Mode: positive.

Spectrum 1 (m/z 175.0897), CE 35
60.925; 4
86.006; 7 (C3H4NS+ loss of C4H11NO)
88.022; 68 (C3H6NS+ loss of C4H9NO)
130.032; 100 (C5H8NOS+ loss of C2H7N)
Interpretation: Tentatively N,N-dimethylmorpholine-4-carbothioamide, CN(C)C(=S)N1CCOCC1 (C7H14N2OS, [M+H]+). Elutes at 0.8 min.
Possible structures for C7H14N2OS [M+H]+ (probability): N,N-dimethylmorpholine-4-carbothioamide, CN(C)C(=S)N1CCOCC1, p=0.59 | other, p=0.41

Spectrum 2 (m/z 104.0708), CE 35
52.007; 3
57.034; 18 (C3H5O+ loss of CH5NO)
58.066; 6 (C3H8N+ loss of CH2O2)
75.045; 5 (C3H7O2+ loss of CH3N)
86.061; 100 (C4H8NO+ loss of H2O)
86.877; 3
94.107; 4
104.071; 85 (C4H10NO2+ (precursor))
Interpretation: [M+H]+ of C4H9NO2; a weak lead is 3-aminoisobutanoic acid, CC(CN)C(=O)O or something close to it. Elutes at 0.9 min.
Possible structures for C4H9NO2 [M+H]+ (probability): 3-aminoisobutanoic acid, CC(CN)C(=O)O, p=0.40 | other, p=0.60

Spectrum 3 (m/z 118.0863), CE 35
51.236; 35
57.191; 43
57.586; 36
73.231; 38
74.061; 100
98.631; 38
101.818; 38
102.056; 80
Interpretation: Ion formula C5H12NO2+; adduct and structure open. Some main peaks are unassigned, so the spectrum may be mixed. Elutes at 0.9 min.

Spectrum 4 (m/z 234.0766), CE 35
112.073; 17 (C4H11NNaO+)
144.993; 100 (C3H6NaO3S+ loss of C4H11NO)
145.038; 2
155.071; 3
163.004; 6 (C3H8NaO4S+ loss of C4H9N)
173.081; 5
186.019; 3
193.095; 3
217.108; 7
234.076; 36 (C7H17NNaO4S+ (precursor))
Interpretation: Tentatively C[N+](C)(CCO)CCCS(=O)(=O)[O-] (C7H17NO4S, [M+Na]+). Likely class: Organic sulfonic acids and derivatives. Elutes at 0.9 min.
Possible structures for C7H17NO4S [M+Na]+ (probability): C[N+](C)(CCO)CCCS(=O)(=O)[O-], p=0.58 | other, p=0.42

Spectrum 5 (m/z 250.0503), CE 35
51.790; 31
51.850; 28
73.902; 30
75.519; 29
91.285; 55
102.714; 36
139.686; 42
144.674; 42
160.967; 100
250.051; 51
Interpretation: Ion formula C7H17KNO4S+; adduct and structure open. Another ion of the same compound would help confirm this. Some main peaks are unassigned, so the spectrum may be mixed. Elutes at 0.9 min.

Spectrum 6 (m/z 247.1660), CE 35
124.087; 100 (C6H10N3+)
148.087; 6 (C8H10N3+ loss of C4H9N3)
165.114; 3
189.114; 3
Interpretation: Tentative composition C12H19N6+. Elutes at 1.0 min.

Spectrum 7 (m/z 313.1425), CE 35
91.031; 2
91.055; 100 (C7H7+)
149.023; 44 (C8H5O3+)
193.134; 10
221.128; 2
Interpretation: [M+H]+ of C19H20O4; probably Benzyl butyl phthalate, CCCCOC(=O)c1ccccc1C(=O)OCc1ccccc1 or a near isomer. Likely class: Benzene and substituted derivatives. Elutes at 1.0 min.
Possible structures for C19H20O4 [M+H]+ (probability): Benzyl butyl phthalate, CCCCOC(=O)c1ccccc1C(=O)OCc1ccccc1, p=0.86 | other, p=0.14

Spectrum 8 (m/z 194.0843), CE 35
51.915; 2
71.074; 3
72.081; 56 (C4H10N+)
87.045; 14 (C4H7O2+)
123.011; 30 (C3H7O3S+ loss of C4H9N)
135.044; 10
141.022; 9
147.080; 37
148.112; 5
149.023; 3
194.085; 100 (C7H16NO3S+ (precursor))
Interpretation: Ion C7H16NO3S+, likely [M+H-H2O]+ of C7H17NO4S; structure open. A better scan would help confirm this. Elutes at 1.0 min.
Possible structures for C7H17NO4S [M+H-H2O]+ (probability): 3-[2-hydroxypropyl(methyl)amino]propane-1-sulfonic acid, CC(O)CN(C)CCCS(=O)(=O)O, p=0.32 | other, p=0.68

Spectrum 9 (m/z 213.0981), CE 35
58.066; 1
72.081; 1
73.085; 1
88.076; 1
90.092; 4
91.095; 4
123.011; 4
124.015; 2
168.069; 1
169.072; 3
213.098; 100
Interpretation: Ion formula C7H18NO4S+; adduct and structure open. Likely class: Organic sulfonic acids and derivatives. The selected precursor is its M+1 isotope peak. Elutes at 1.1 min.

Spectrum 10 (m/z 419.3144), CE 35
57.071; 16 (C4H9+)
57.073; 4
61.022; 4
71.086; 58 (C5H11+)
85.102; 34 (C6H13+)
90.895; 4
91.019; 4
149.023; 100 (C8H5O3+)
278.797; 4
337.150; 4
Interpretation: Ion C26H43O4+, likely [M+H]+ of C26H42O4; structure open. Likely class: Benzene and substituted derivatives. Elutes at 1.1 min.
Possible structures for C26H42O4 [M+H]+ (probability): Diisononyl phthalate, CC(C)CCCCCCOC(=O)c1ccccc1C(=O)OCCCCCCC(C)C, p=0.30 | Bis(3,5,5-trimethylhexyl) phthalate, CC(CCOC(=O)c1ccccc1C(=O)OCCC(C)CC(C)(C)C)CC(C)(C)C, p=0.05 | bis(2,4-dimethylheptyl) benzene-1,2-dicarboxylate, CCCC(C)CC(C)COC(=O)c1ccccc1C(=O)OCC(C)CC(C)CCC, p=0.03 | other, p=0.62

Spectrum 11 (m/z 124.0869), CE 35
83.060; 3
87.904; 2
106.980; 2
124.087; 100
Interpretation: Tentative composition C6H10N3+. Elutes at 1.2 min.

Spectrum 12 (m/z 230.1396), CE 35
105.106; 2
124.087; 7 (C6H10N3+)
148.087; 9 (C8H10N3+ loss of C4H6N2)
149.082; 2 (C7H9N4+ loss of C5H7N)
224.009; 2
230.140; 100 (C12H16N5+ (precursor))
Interpretation: Ion formula C12H16N5+; adduct and structure open. Likely class: Diazines. A better scan would help confirm this. Elutes at 1.2 min.

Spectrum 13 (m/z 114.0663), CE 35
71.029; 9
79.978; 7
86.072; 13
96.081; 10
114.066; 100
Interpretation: Tentative composition C4H8N3O+. The spectrum may be mixed. Elutes at 1.2 min.

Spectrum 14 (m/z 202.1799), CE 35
62.061; 10 (C2H8NO+)
85.065; 3 (C5H9O+)
100.991; 3
102.092; 34 (C5H12NO+)
123.117; 5 (C9H15+ loss of C2H9NO2)
202.180; 100 (C11H24NO2+ (precursor))
Interpretation: [M+H]+ of C11H23NO2, probably 4-Hydroxy-1-(2-hydroxyethyl)-2,2,6,6-tetramethylpiperidine, CC1(C)CC(O)CC(C)(C)N1CCO. Likely class: Piperidines. Elutes at 1.2 min.
Possible structures for C11H23NO2 [M+H]+ (probability): 4-Hydroxy-1-(2-hydroxyethyl)-2,2,6,6-tetramethylpiperidine, CC1(C)CC(O)CC(C)(C)N1CCO, p=0.78 | 1-(2-hydroxyethyl)-2,2,5,6-tetramethylpiperidin-4-ol, CC1C(O)CC(C)(C)N(CCO)C1C, p=0.04 | 1-(2-hydroxyethyl)-2,2,5,5-tetramethylpiperidin-4-ol, CC1(C)CN(CCO)C(C)(C)CC1O, p=0.04 | other, p=0.14

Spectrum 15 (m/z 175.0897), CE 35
84.941; 5
86.883; 6
88.022; 92 (C3H6NS+ loss of C4H9NO)
107.117; 5
130.032; 100 (C5H8NOS+ loss of C2H7N)
132.885; 5
175.091; 9 (C7H15N2OS+ (precursor))
Interpretation: Ion C7H15N2OS+, likely [M+H]+ of C7H14N2OS; structure open. Elutes at 1.2 min.
Possible structures for C7H14N2OS [M+H]+ (probability): N,N-dimethylmorpholine-4-carbothioamide, CN(C)C(=S)N1CCOCC1, p=0.12 | other, p=0.88

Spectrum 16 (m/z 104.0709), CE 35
51.028; 3
57.034; 15 (C3H5O+ loss of CH5NO)
58.066; 7 (C3H8N+ loss of CH2O2)
75.044; 4 (C3H7O2+ loss of CH3N)
86.061; 100 (C4H8NO+ loss of H2O)
104.071; 76 (C4H10NO2+ (precursor))
Interpretation: [M+H]+ of C4H9NO2; a weak lead is 3-aminoisobutanoic acid, CC(CN)C(=O)O or something close to it. Elutes at 1.3 min.
Possible structures for C4H9NO2 [M+H]+ (probability): 3-aminoisobutanoic acid, CC(CN)C(=O)O, p=0.40 | other, p=0.60

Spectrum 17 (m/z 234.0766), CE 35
59.058; 2
94.064; 3
95.053; 3
111.045; 3
112.074; 17 (C4H11NNaO+)
144.993; 100 (C3H6NaO3S+ loss of C4H11NO)
155.070; 5
163.004; 4 (C3H8NaO4S+ loss of C4H9N)
173.082; 11
208.959; 3
217.108; 8
234.076; 34 (C7H17NNaO4S+ (precursor))
Interpretation: Tentatively C[N+](C)(CCO)CCCS(=O)(=O)[O-] (C7H17NO4S, [M+Na]+). Likely class: Organic sulfonic acids and derivatives. Elutes at 1.3 min.
Possible structures for C7H17NO4S [M+Na]+ (probability): C[N+](C)(CCO)CCCS(=O)(=O)[O-], p=0.59 | other, p=0.41

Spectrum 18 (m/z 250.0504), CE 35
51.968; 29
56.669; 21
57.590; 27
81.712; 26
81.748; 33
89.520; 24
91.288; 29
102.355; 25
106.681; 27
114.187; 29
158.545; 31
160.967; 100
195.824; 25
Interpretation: Ion formula C7H17KNO4S+; adduct and structure open. Another ion of the same compound would help confirm this. Some main peaks are unassigned, so the spectrum may be mixed. Elutes at 1.3 min.

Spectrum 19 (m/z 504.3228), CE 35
57.071; 4 (C4H9+)
263.046; 10 (C13H12O4P+)
319.109; 45 (C17H20O4P+)
375.172; 100 (C21H28O4P+)
431.234; 5 (C25H36O4P+ loss of C4H11N)
Interpretation: Tentatively CC(C)(C)c1cc2c(c(C(C)(C)C)c1)OP(=O)(O)Oc1c(cc(C(C)(C)C)cc1C(C)(C)C)C2 (C29H43O4P, [M+NH4]+). Elutes at 1.4 min.
Possible structures for C29H43O4P [M+NH4]+ (probability): CC(C)(C)c1cc2c(c(C(C)(C)C)c1)OP(=O)(O)Oc1c(cc(C(C)(C)C)cc1C(C)(C)C)C2, p=0.62 | other, p=0.38

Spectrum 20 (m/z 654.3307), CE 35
57.071; 6 (C4H9+ (piece *C(C)(C)C))
83.050; 5 (C5H7O+)
147.117; 14 (C11H15+)
189.164; 3
227.047; 2
239.047; 11 (C11H12O4P+)
295.109; 4 (C15H20O4P+)
337.023; 64 (C11H15O8P2+)
393.086; 59 (C15H23O8P2+)
413.055; 3
469.117; 30 (C21H27O8P2+)
525.180; 100 (C25H35O8P2+)
581.242; 88 (C29H43O8P2+ loss of C4H11N)
637.306; 3
Interpretation: [M+NH4]+ of C33H50O8P2, probably CC(C)(C)c1ccc(OP2(=O)OCC3(CO2)COP(=O)(Oc2ccc(C(C)(C)C)cc2C(C)(C)C)OC3)c(C(C)(C)C)c1. Likely class: Organic phosphoric acids and derivatives. Elutes at 1.4 min.
Possible structures for C33H50O8P2 [M+NH4]+ (probability): CC(C)(C)c1ccc(OP2(=O)OCC3(CO2)COP(=O)(Oc2ccc(C(C)(C)C)cc2C(C)(C)C)OC3)c(C(C)(C)C)c1, p=0.72 | other, p=0.28

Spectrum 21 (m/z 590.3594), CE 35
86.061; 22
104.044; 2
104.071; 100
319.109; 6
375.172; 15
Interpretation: Low-mass fragments fit 104.071 C4H10NO2+, 86.061 C4H8NO+. No confident formula. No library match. Elutes at 1.4 min.

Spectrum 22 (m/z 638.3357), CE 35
57.071; 10 (C4H9+)
147.117; 7 (C11H15+)
159.080; 7 (C11H11O+)
175.015; 5 (C6H8O4P+)
193.041; 4
213.164; 6 (C16H21+)
215.143; 16 (C15H19O+)
223.052; 100 (C11H12O3P+)
241.062; 15 (C11H14O4P+)
243.174; 4 (C17H23O+)
271.205; 19 (C19H27O+)
279.114; 47
297.124; 11 (C15H22O4P+)
321.029; 4 (C11H15O7P2+)
335.177; 6
337.023; 4
377.091; 4
397.060; 16 (C17H19O7P2+)
433.153; 9 (C19H31O7P2+)
453.122; 49 (C21H27O7P2+)
509.185; 44 (C25H35O7P2+)
621.309; 9 (C33H51O7P2+ loss of NH3)
Interpretation: Tentatively CC(C)(C)c1ccc(OP2OCC3(CO2)COP(=O)(Oc2ccc(C(C)(C)C)cc2C(C)(C)C)OC3)c(C(C)(C)C)c1 (C33H50O7P2, [M+NH4]+). Elutes at 1.4 min.
Possible structures for C33H50O7P2 [M+NH4]+ (probability): CC(C)(C)c1ccc(OP2OCC3(CO2)COP(=O)(Oc2ccc(C(C)(C)C)cc2C(C)(C)C)OC3)c(C(C)(C)C)c1, p=0.53 | other, p=0.47

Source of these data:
Species: Mus musculus
Mass spectrometer: Thermo Q Exactive Orbitrap
Health: normal pregnancy (euglycemic)
Genotype: wild type dam
Treatment: 13C-glucose infusion of dam for 3 hours
Material: fetal brain
Time: embryonic day 10
This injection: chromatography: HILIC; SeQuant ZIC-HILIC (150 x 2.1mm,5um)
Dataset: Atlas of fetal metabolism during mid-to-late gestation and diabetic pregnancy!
